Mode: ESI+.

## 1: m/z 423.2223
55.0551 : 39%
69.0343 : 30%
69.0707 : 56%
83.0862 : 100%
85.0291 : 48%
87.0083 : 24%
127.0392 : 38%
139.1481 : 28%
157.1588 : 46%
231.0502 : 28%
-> By mass alone: 157.1588 C10H21O+, 139.1481 C10H19+, 127.0392 C6H7O3+, 87.0083 C3H3O3+, 85.0291 C4H5O2+, 83.0862 C6H11+, 69.0707 C5H9+, 69.0343 C4H5O+. Energy setting: 27.5.

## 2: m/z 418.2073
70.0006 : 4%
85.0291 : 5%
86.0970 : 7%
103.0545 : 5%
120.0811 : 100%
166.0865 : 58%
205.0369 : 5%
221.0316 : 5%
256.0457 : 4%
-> Tentative formulas, best first: C19H32NO9+, score 0.74. Assuming C19H32NO9+: peaks explained: 166.0865 C9H12NO2+, 103.0545 C8H7+. Energy setting: 27.5.

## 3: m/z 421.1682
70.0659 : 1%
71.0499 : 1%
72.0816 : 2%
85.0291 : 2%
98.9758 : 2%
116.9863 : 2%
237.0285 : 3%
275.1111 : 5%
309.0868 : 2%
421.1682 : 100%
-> Neutral losses: C6H10O4 to 275.1111. By mass alone: 85.0291 C4H5O2+, 72.0816 C4H10N+, 71.0499 C4H7O+, 70.0659 C4H8N+. Energy setting: 27.5.

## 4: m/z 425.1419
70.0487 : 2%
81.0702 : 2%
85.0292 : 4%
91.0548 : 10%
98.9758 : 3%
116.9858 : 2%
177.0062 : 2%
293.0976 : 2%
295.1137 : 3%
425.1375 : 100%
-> By mass alone: 91.0548 C7H7+, 85.0292 C4H5O2+, 81.0702 C6H9+. Energy setting: 27.5.

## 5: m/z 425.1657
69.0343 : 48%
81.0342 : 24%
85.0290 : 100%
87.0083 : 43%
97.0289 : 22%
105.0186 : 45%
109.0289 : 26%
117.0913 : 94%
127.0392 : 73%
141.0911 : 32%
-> Main product ions: 127.0392 C6H7O3+, 117.0913 C6H13O2+, 85.0290 C4H5O2+. Best ion formula, uncertain: C17H29O12+. (p = 0.67). Energy setting: 27.5.

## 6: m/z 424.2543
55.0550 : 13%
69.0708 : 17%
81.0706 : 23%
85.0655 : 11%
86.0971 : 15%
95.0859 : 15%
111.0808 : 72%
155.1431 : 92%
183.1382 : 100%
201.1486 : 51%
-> Ion C19H38NO9+, likely [M+NH4]+ of C19H34O9; structure open. (p = 0.87). Energy setting: 27.5.

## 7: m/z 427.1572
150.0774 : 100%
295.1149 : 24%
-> Tentatively CC(O)C(NC(=O)N(C)c1ncnc2c1ncn2C1OC(CO)C(O)C1O)C(=O)O (C16H22N6O8, [M+H]+). (p = 0.51). Energy setting: 27.5.
Candidates for C16H22N6O8 [M+H]+, with the chance of each: CC(O)C(NC(=O)N(C)c1ncnc2c1ncn2C1OC(CO)C(O)C1O)C(=O)O 51%; other 49%

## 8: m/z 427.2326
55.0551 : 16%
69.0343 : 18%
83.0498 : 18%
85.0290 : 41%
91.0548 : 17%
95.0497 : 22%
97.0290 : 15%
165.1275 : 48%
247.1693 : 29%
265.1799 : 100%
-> Ion C22H35O8+, likely [M+H]+ of C22H34O8; structure open. (p = 0.75). Energy setting: 27.5.

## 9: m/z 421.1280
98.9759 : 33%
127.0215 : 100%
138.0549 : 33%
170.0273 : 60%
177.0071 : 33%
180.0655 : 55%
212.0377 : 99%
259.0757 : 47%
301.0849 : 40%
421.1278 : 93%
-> Tentative formulas, best first: C16H25N2O9S+, score 0.41. Neutral losses: C6H10O5 to 259.0757. By mass alone: 138.0549 C7H8NO2+. Energy setting: 27.5.

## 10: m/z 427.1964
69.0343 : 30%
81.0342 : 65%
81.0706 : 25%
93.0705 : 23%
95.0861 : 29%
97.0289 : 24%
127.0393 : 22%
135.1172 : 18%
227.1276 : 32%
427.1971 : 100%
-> Best ion formula, uncertain: C21H31O9+. (p = 0.81). Energy setting: 27.5.

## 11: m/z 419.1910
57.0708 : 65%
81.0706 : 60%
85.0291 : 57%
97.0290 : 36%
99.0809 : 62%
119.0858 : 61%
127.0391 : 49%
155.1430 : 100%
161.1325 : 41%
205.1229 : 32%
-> Ion C19H31O10+, likely [M+H]+ of C19H30O10; structure open. (p = 0.74). Energy setting: 27.5.

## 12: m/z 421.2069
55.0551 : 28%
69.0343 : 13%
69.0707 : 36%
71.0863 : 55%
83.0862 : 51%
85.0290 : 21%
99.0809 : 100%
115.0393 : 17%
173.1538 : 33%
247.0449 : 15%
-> Assigned ions: 99.0809 C6H11O+, 83.0862 C6H11+, 71.0863 C5H11+, 69.0707 C5H9+. Ion C19H33O10+, likely [M+H]+ of C19H32O10; structure open. (p = 0.83). Energy setting: 27.5.

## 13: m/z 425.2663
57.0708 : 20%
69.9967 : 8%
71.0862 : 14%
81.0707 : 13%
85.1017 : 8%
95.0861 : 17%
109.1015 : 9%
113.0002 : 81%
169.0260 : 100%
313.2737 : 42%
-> Tentatively CCCCCCCCCCCCCCCC(=O)OCC(O)COP(=O)(O)OC or a related isomer (C20H41O7P, [M+H]+). (p = 0.68). Energy setting: 27.5.
Candidates for C20H41O7P [M+H]+, with the chance of each: CCCCCCCCCCCCCCCC(=O)OCC(O)COP(=O)(O)OC 68%; CCCCCCCCCCCCCCCC(=O)OC(CO)COP(=O)(O)OC (in silico) 3%; other 29%

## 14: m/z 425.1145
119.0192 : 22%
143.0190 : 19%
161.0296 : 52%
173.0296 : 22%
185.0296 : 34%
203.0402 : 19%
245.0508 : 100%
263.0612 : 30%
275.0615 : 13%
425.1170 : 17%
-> Neutral losses: C6H10O5 to 263.0612, C6H12O6 to 245.0508. Energy setting: 27.5.

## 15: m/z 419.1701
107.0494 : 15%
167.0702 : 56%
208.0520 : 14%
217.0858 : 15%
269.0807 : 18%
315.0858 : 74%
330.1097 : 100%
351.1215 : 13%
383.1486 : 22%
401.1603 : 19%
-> Likely syringaresinol, COc1cc(C2OCC3C(c4cc(OC)c(O)c(OC)c4)OCC23)cc(OC)c1O or a close isomer (C22H26O8, [M+H]+). (p = 0.77). Energy setting: 27.5.
Candidates for C22H26O8 [M+H]+, with the chance of each: syringaresinol, COc1cc(C2OCC3C(c4cc(OC)c(O)c(OC)c4)OCC23)cc(OC)c1O 48%; other 52%

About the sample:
Organism listed for the study: Causonis japonica
Mass spectrometer: Q Exactive
Project: Reference metabolome of Causonis japonica, several tissues, redundant spectra removed
